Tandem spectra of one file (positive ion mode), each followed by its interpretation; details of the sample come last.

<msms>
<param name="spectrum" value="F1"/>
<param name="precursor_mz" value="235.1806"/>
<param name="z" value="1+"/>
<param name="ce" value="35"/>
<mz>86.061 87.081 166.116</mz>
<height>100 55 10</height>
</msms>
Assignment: Ion formula probably C14H23N2O+. This scan alone may not settle the call. RT = 2.7 min

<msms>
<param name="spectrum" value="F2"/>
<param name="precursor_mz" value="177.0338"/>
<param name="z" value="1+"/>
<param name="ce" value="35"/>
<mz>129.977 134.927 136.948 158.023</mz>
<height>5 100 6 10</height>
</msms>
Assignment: Likely inorganic or metal-containing ion. This scan alone may not settle the call. RT = 2.8 min

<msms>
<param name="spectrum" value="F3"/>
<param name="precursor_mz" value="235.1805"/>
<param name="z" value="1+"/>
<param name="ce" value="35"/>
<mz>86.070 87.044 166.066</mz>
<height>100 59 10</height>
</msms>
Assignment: Ion formula probably C14H23N2O+. Some main peaks are unassigned, so the spectrum may be mixed. RT = 2.8 min

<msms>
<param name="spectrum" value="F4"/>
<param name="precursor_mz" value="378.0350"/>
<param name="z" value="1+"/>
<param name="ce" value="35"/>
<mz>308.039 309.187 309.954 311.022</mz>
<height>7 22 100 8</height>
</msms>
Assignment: Likely inorganic or metal-containing ion. This scan alone may not settle the call. RT = 2.8 min

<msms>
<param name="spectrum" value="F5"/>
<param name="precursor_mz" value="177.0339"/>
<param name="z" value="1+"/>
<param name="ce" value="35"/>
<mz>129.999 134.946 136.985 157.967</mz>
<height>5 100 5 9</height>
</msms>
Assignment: Likely inorganic or metal-containing ion. This scan alone may not settle the call. RT = 2.9 min

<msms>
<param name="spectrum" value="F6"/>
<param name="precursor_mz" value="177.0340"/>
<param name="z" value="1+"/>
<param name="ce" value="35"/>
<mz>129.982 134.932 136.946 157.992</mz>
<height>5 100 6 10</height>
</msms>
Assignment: Likely inorganic or metal-containing ion. This scan alone may not settle the call. RT = 3.0 min

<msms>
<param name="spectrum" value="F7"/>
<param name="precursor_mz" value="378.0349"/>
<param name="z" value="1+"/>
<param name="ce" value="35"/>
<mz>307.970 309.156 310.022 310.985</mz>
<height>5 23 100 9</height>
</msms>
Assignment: Likely inorganic or metal-containing ion. This scan alone may not settle the call. RT = 2.6 min

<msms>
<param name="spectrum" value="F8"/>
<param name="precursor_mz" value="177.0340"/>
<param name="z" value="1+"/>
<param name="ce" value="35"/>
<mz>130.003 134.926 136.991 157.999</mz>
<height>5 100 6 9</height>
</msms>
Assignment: Likely inorganic or metal-containing ion. This scan alone may not settle the call. RT = 2.9 min

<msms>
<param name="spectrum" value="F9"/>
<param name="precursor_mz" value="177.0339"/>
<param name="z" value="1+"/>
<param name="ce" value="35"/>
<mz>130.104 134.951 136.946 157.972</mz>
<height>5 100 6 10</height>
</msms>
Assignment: Likely inorganic or metal-containing ion. This scan alone may not settle the call. RT = 2.8 min

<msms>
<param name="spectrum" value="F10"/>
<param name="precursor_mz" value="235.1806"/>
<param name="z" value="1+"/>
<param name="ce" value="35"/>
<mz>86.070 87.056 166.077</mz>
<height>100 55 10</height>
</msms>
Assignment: Ion formula probably C14H23N2O+. This scan alone may not settle the call. Some main peaks are unassigned, so the spectrum may be mixed. RT = 2.7 min

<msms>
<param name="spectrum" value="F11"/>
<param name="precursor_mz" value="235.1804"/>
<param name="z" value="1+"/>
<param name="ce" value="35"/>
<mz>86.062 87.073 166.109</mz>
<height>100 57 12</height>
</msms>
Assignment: Ion formula probably C14H23N2O+. This scan alone may not settle the call. Some main peaks are unassigned, so the spectrum may be mixed. RT = 3.0 min

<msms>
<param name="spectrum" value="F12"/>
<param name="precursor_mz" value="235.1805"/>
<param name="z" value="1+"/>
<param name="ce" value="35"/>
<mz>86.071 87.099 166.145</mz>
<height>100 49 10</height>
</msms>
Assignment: Ion formula probably C14H23N2O+. This scan alone may not settle the call. RT = 2.8 min

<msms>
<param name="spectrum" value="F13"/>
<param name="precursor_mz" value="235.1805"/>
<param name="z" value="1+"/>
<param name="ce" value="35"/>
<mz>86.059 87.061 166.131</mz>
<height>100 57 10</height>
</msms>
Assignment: Ion formula probably C14H23N2O+. This scan alone may not settle the call. RT = 2.9 min

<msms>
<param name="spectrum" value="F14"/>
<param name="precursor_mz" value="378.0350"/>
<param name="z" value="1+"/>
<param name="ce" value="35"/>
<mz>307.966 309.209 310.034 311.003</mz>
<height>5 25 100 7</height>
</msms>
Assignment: Likely inorganic or metal-containing ion. This scan alone may not settle the call. RT = 2.8 min

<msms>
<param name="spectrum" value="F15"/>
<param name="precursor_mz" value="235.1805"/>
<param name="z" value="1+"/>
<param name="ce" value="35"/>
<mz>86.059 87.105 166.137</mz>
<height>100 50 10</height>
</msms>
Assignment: Ion formula probably C14H23N2O+. This scan alone may not settle the call. RT = 2.9 min

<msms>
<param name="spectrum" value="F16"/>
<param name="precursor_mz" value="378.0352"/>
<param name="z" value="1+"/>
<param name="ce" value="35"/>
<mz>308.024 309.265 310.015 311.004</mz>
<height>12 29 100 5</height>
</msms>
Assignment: Likely inorganic or metal-containing ion. This scan alone may not settle the call. RT = 2.9 min

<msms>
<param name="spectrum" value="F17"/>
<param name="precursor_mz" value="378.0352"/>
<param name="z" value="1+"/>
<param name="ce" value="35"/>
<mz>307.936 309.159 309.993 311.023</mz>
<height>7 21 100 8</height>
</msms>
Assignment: Likely inorganic or metal-containing ion. This scan alone may not settle the call. RT = 2.8 min

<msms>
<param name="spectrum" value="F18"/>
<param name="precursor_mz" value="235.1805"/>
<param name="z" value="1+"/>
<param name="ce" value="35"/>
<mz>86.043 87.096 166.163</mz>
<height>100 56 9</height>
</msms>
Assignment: Ion formula probably C14H23N2O+. This scan alone may not settle the call. Some main peaks are unassigned, so the spectrum may be mixed. RT = 2.8 min

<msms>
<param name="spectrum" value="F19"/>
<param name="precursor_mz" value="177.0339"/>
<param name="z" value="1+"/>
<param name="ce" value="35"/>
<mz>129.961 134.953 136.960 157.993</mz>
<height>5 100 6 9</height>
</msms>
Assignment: Likely inorganic or metal-containing ion. This scan alone may not settle the call. RT = 2.8 min

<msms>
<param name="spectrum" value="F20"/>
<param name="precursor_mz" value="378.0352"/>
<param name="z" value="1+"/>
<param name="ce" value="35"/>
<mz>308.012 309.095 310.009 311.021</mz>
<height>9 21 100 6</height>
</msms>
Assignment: Likely inorganic or metal-containing ion. This scan alone may not settle the call. RT = 2.7 min

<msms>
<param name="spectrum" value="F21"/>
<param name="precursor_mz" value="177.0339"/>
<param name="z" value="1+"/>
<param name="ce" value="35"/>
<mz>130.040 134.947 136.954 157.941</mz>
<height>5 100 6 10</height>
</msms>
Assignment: Likely inorganic or metal-containing ion. This scan alone may not settle the call. RT = 3.0 min

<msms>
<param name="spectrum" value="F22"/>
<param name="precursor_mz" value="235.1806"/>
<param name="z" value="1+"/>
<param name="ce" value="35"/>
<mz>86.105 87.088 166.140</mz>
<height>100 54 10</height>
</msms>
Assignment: Ion formula probably C14H23N2O+. This scan alone may not settle the call. Some main peaks are unassigned, so the spectrum may be mixed. RT = 2.9 min

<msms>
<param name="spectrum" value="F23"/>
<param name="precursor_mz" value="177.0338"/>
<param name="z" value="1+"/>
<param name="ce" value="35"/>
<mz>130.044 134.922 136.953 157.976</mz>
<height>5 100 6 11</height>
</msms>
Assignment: Likely inorganic or metal-containing ion. This scan alone may not settle the call. RT = 2.6 min

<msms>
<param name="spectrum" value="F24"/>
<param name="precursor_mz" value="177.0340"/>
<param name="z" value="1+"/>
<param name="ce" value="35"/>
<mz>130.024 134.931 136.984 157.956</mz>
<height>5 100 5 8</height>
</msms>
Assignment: Likely inorganic or metal-containing ion. This scan alone may not settle the call. RT = 2.7 min

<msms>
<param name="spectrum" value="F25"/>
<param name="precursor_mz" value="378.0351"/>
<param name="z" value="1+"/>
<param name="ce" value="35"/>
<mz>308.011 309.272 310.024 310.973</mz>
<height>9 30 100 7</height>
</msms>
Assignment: Likely inorganic or metal-containing ion. This scan alone may not settle the call. RT = 2.6 min

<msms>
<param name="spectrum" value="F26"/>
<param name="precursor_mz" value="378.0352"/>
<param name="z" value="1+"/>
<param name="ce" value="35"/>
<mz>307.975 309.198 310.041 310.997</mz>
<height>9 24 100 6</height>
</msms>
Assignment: Likely inorganic or metal-containing ion. This scan alone may not settle the call. RT = 2.7 min

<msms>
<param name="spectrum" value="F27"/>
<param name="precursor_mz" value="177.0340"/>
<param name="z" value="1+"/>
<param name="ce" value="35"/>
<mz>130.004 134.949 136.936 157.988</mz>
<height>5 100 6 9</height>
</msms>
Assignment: Likely inorganic or metal-containing ion. This scan alone may not settle the call. RT = 2.7 min

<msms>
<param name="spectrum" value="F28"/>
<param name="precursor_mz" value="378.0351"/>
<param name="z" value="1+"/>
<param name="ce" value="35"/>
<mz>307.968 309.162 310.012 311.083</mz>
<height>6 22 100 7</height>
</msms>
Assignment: Likely inorganic or metal-containing ion. This scan alone may not settle the call. RT = 2.9 min

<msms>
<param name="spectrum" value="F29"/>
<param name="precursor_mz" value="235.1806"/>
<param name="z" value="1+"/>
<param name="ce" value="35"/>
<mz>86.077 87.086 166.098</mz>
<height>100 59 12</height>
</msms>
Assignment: Ion formula probably C14H23N2O+. This scan alone may not settle the call. Some main peaks are unassigned, so the spectrum may be mixed. RT = 2.7 min

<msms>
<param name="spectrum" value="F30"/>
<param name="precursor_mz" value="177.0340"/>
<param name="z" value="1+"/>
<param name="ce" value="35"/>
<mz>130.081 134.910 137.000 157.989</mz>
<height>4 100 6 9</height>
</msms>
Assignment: Likely inorganic or metal-containing ion. RT = 2.7 min

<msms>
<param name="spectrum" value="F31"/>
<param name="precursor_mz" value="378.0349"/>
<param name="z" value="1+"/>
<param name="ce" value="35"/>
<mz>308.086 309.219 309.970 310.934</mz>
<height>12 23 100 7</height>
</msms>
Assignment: Likely inorganic or metal-containing ion. This scan alone may not settle the call. RT = 2.9 min

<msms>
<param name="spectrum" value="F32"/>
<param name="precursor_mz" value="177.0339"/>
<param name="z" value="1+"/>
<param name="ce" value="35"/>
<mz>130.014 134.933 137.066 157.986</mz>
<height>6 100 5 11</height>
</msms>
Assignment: Likely inorganic or metal-containing ion. This scan alone may not settle the call. RT = 2.6 min

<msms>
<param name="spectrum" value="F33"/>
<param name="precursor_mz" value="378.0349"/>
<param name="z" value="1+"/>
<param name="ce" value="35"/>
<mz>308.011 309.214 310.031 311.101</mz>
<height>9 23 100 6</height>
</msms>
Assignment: Likely inorganic or metal-containing ion. This scan alone may not settle the call. RT = 3.0 min

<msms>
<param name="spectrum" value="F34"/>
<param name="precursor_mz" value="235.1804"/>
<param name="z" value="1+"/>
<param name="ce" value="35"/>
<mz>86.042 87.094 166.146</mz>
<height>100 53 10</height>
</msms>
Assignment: Ion formula probably C14H23N2O+. This scan alone may not settle the call. Some main peaks are unassigned, so the spectrum may be mixed. RT = 2.6 min

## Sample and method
Listed for the study as a whole: Jatropha curcas, blank sample
Acquired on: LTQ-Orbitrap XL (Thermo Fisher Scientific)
Sample metadata: isolate: KDRI2022_SE15_JC0004; dev stage: stage 4; tissue: fruit; organism: Jatropha curcas
Title: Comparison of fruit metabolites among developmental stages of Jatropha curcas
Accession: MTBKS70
